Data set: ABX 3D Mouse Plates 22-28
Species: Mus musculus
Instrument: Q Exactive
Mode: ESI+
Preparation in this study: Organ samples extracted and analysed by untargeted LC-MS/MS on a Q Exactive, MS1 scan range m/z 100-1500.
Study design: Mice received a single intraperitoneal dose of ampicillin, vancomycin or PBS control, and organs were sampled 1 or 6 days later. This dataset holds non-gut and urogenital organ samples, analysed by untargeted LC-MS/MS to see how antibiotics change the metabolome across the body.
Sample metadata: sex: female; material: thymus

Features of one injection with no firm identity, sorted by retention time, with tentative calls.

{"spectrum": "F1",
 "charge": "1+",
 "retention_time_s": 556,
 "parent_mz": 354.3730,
 "peak_list": [[70.926, 1], [71.085, 1, "C5H11+"], [88.076, 1, "C4H10NO+"], [102.091, 2, "C5H12NO+"], [103.075, 3], [268.129, 2], [284.295, 15, "C18H38NO+ (C5H10 lost)"], [354.373, 100, "precursor"]]}
Interpretation: [M+H]+ of C23H47NO; probably amylamine-C18:0, CCCCCCCCCCCCCCCCCC(=O)NCCCCC or a near isomer. Estimated probability 0.85.
Chance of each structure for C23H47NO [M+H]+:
  0.15 N-(3-methylbutyl)octadecanamide, CCCCCCCCCCCCCCCCCC(=O)NCCC(C)C
  0.04 CCCCCCCCCCCCCCCCCC(=O)NCC(C)CC (in silico)
  0.03 amylamine-C18:0, CCCCCCCCCCCCCCCCCC(=O)NCCCCC
  0.78 other

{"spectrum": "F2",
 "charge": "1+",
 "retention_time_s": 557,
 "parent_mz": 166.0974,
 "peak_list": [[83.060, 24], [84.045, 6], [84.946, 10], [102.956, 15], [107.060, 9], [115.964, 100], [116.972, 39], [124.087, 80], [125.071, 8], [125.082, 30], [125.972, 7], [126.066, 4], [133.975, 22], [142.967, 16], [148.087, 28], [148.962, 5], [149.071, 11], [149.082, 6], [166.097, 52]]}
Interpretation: Composition C8H12N3O+; not identified further. This scan alone may not settle the call.

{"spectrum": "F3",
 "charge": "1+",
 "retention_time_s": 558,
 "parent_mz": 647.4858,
 "peak_list": [[57.070, 3, "C4H9+"], [58.053, 2], [67.055, 3, "C5H7+"], [69.070, 3, "C5H9+"], [71.086, 4, "C5H11+"], [81.070, 4, "C6H9+"], [83.086, 5, "C6H11+"], [95.085, 3, "C7H11+"], [97.010, 3], [99.999, 2], [293.212, 7, "C18H29O3+"], [313.274, 4, "C19H37O3+"], [335.219, 27, "C18H32NaO4+"], [391.246, 13, "C21H36NaO5+"], [466.318, 3], [647.487, 100, "precursor"]]}
Interpretation: Tentative composition C37H68NaO7+. Estimated probability 0.56.

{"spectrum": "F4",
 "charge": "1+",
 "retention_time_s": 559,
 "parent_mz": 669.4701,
 "peak_list": [[53.075, 1], [55.055, 2, "C4H7+"], [59.050, 3, "C3H7O+"], [67.055, 7, "C5H7+"], [69.070, 3, "C5H9+"], [70.894, 2], [70.915, 2], [71.086, 3, "C5H11+"], [81.070, 14, "C6H9+"], [83.085, 3, "C6H11+"], [93.070, 4, "C7H9+"], [95.086, 10, "C7H11+"], [97.101, 3, "C7H13+"], [99.080, 2, "C6H11O+"], [107.086, 2, "C8H11+"], [109.102, 2, "C8H13+"], [119.085, 2], [125.096, 3, "C8H13O+"], [227.128, 15, "C12H19O4+"], [311.294, 2, "C20H39O2+"], [312.297, 2], [333.204, 43, "C18H30NaO4+"], [334.206, 3], [337.273, 3], [389.230, 12, "C21H34NaO5+"], [438.363, 2], [665.349, 2], [669.470, 100, "precursor"]]}
Interpretation: Tentative composition C39H66NaO7+. The call may need more than this one scan. Estimated probability 0.58.

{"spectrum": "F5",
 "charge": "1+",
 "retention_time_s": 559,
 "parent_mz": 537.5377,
 "peak_list": [[107.910, 3], [193.222, 3], [281.295, 26, "C18H37N2+"], [282.278, 100, "C18H36NO+"], [283.284, 4], [293.746, 4], [299.305, 23, "C18H39N2O+"], [537.534, 4, "precursor"]]}
Interpretation: [M+H]+ of C34H68N2O2; a weak lead is N-[2-(hexadecanoylamino)ethyl]hexadecanamide, CCCCCCCCCCCCCCCC(=O)NCCNC(=O)CCCCCCCCCCCCCCC or something close to it. Estimated probability 0.68.
Chance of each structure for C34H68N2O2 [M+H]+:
  0.68 N-[2-(hexadecanoylamino)ethyl]hexadecanamide, CCCCCCCCCCCCCCCC(=O)NCCNC(=O)CCCCCCCCCCCCCCC
  0.32 other

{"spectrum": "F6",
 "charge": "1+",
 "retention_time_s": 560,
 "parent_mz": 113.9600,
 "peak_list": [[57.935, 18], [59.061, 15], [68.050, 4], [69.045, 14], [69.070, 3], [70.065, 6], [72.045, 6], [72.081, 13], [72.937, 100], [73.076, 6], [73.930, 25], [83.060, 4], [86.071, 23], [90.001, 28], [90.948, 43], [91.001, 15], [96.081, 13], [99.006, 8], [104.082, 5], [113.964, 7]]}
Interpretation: Likely inorganic or metal-containing ion. This scan alone may not settle the call. Estimated probability 0.78.

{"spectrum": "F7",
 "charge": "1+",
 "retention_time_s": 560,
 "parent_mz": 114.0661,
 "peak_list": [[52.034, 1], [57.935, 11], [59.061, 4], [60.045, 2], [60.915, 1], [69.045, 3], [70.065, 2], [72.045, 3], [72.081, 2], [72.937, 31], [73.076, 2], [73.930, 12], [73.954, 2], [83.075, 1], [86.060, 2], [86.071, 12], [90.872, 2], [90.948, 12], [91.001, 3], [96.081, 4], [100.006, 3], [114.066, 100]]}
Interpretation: Composition C4H8N3O+; not identified further.

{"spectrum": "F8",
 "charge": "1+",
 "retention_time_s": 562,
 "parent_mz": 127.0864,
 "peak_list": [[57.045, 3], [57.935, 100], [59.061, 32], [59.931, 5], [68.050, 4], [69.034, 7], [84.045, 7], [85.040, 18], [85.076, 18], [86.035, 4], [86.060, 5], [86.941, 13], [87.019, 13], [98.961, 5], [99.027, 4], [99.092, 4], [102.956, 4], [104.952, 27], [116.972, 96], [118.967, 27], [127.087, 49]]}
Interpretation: Likely formula C6H10N2O ([M+H]+, ion C6H11N2O+).

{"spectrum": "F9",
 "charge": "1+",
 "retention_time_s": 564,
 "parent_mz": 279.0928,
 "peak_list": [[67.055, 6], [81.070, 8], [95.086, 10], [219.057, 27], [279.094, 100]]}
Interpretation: Composition C18H16OP+; not identified further.

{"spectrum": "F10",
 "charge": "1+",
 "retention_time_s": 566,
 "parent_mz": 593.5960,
 "peak_list": [[50.959, 3], [54.032, 4], [309.326, 33, "C20H41N2+"], [310.310, 100, "C20H40NO+"], [311.315, 5], [327.338, 23, "C20H43N2O+"], [563.982, 5]]}
Interpretation: [M+H]+ of C38H76N2O2; probably CCCCCCCCCCCCCCCCCC(=O)NCCNC(=O)CCCCCCCCCCCCCCCCC or a near isomer. Estimated probability 0.75.
Chance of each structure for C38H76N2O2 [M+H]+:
  0.75 CCCCCCCCCCCCCCCCCC(=O)NCCNC(=O)CCCCCCCCCCCCCCCCC
  0.25 other

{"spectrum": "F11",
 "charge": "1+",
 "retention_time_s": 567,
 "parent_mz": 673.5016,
 "peak_list": [[67.055, 2, "C5H7+"], [69.070, 3, "C5H9+"], [81.070, 2, "C6H9+"], [83.085, 2, "C6H11+"], [93.070, 2, "C7H9+"], [95.086, 3, "C7H11+"], [121.101, 2, "C9H13+"], [335.219, 39, "C18H32NaO4+"], [336.223, 3], [339.289, 5, "C21H39O3+"], [391.246, 18, "C21H36NaO5+"], [673.502, 100, "precursor"]]}
Interpretation: Likely formula C39H70O7 ([M+Na]+, ion C39H70NaO7+). This scan alone may not settle the call. Estimated probability 0.73.

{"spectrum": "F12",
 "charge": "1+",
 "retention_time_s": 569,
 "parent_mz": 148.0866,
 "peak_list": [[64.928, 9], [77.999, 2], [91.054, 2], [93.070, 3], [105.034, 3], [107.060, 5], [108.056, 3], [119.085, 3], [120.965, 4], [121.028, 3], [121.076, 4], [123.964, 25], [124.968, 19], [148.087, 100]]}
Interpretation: Likely formula C8H9N3 ([M+H]+, ion C8H10N3+).

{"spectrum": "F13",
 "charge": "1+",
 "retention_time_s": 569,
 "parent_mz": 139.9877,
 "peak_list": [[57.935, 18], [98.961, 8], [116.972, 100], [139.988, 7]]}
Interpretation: Likely inorganic or metal-containing ion. Estimated probability 0.80.

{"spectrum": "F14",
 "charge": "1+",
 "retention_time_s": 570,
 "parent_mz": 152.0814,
 "peak_list": [[68.050, 9, "C4H6N+ (C3H4N2O lost)"], [69.045, 6, "C3H5N2+ (C4H5NO lost)"], [70.029, 6, "C3H4NO+ (C4H6N2 lost)"], [83.061, 9, "C4H7N2+ (C3H3NO lost)"], [88.004, 56], [89.002, 10], [89.060, 7], [97.010, 12], [100.014, 5], [109.077, 11, "C6H9N2+ (HNCO lost)"], [110.060, 7, "C6H8NO+ (CH2N2 lost)"], [110.071, 57, "C5H8N3+ (C2H2O lost)"], [111.020, 7], [111.055, 7, "C5H7N2O+ (C2H3N lost)"], [111.067, 8], [115.964, 6], [124.087, 21, "C6H10N3+ (CO lost)"], [134.071, 9, "C7H8N3+ (H2O lost)"], [135.055, 12, "C7H7N2O+ (NH3 lost)"], [152.082, 100, "precursor"]]}
Interpretation: Tentative composition C7H10N3O+. Estimated probability 0.75.
Chance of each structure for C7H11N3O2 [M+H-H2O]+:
  0.21 1-Methyl-L-histidine, Cn1cnc(CC(N)C(=O)O)c1
  0.06 3-amino-4-(1H-imidazol-5-yl)butanoic acid, NC(CC(=O)O)Cc1cnc[nH]1
  0.73 other

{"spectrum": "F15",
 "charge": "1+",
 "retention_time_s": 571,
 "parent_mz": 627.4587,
 "peak_list": [[57.070, 4, "C4H9+"], [62.966, 4], [69.910, 3], [71.086, 4, "C5H11+"], [95.086, 4, "C7H11+"], [145.867, 4], [181.126, 4], [199.127, 4], [208.006, 4], [291.194, 6, "C16H28NaO3+"], [317.208, 49, "C18H30NaO3+"], [373.234, 17, "C21H34NaO4+"], [627.461, 100, "precursor"]]}
Interpretation: Tentative composition C37H64NaO6+. Another ion of the same compound would help confirm this. Estimated probability 0.82.

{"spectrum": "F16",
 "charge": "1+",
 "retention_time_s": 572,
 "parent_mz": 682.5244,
 "peak_list": [[55.055, 5, "C4H7+"], [57.070, 4, "C4H9+"], [60.056, 6], [67.055, 57, "C5H7+"], [69.070, 6, "C5H9+"], [81.070, 10, "C6H9+"], [93.070, 10, "C7H9+"], [95.086, 19, "C7H11+"], [105.060, 5], [109.101, 100, "C8H13+"], [119.085, 5, "C9H11+"], [137.095, 4], [143.965, 5], [155.106, 8, "C9H15O2+"], [162.921, 5], [173.118, 28, "C9H17O3+"], [241.761, 5], [264.268, 28, "C18H34N+"], [339.290, 8, "C21H39O3+"], [383.244, 65, "C21H35O6+"], [493.390, 67, "C30H53O5+ (C9H19NO3 lost)"]]}
Interpretation: Tentative composition C39H72NO8+. Estimated probability 0.77.

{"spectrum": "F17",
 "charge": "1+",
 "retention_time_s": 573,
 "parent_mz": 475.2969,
 "peak_list": [[57.070, 21, "C4H9+"], [76.976, 3], [97.984, 4], [116.890, 4], [155.947, 4], [161.175, 4], [251.047, 84, "C12H12O4P+"], [287.940, 4], [307.109, 88, "C16H20O4P+ (C12H24 lost)"], [308.111, 6], [346.016, 4], [363.172, 100, "C20H28O4P+ (C8H16 lost)"], [364.176, 5]]}
Interpretation: Tentatively bis(2,4-ditert-butylphenyl) hydrogen phosphate, CC(C)(C)c1ccc(OP(=O)(O)Oc2ccc(C(C)(C)C)cc2C(C)(C)C)c(C(C)(C)C)c1 (C28H43O4P, [M+H]+). Estimated probability 0.57.
Chance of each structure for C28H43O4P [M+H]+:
  0.57 bis(2,4-ditert-butylphenyl) hydrogen phosphate, CC(C)(C)c1ccc(OP(=O)(O)Oc2ccc(C(C)(C)C)cc2C(C)(C)C)c(C(C)(C)C)c1
  0.43 other

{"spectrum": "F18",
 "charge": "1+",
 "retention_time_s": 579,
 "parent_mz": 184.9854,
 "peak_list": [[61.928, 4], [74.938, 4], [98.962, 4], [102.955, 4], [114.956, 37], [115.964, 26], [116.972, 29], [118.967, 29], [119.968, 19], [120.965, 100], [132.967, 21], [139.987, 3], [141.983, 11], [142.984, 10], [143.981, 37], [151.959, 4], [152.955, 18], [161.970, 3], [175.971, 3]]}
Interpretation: Likely inorganic or metal-containing ion. Estimated probability 0.80.

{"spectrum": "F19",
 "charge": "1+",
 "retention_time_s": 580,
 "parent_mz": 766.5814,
 "peak_list": [[67.055, 25, "C5H7+"], [71.086, 8, "C5H11+"], [81.070, 7, "C6H9+"], [83.086, 6, "C6H11+"], [95.085, 9, "C7H11+"], [99.081, 6, "C6H11O+"], [109.101, 31, "C8H13+"], [137.096, 6, "C9H13O+"], [173.117, 5, "C9H17O3+"], [192.115, 4], [293.210, 100, "C18H29O3+"], [294.216, 8], [336.038, 4], [402.486, 4], [427.463, 4], [439.343, 8, "C26H47O5+"], [474.037, 7], [521.350, 6], [533.016, 5], [533.426, 5]]}
Interpretation: Tentative composition C42H81NNaO9+. Another ion of the same compound would help confirm this. Estimated probability 0.54.
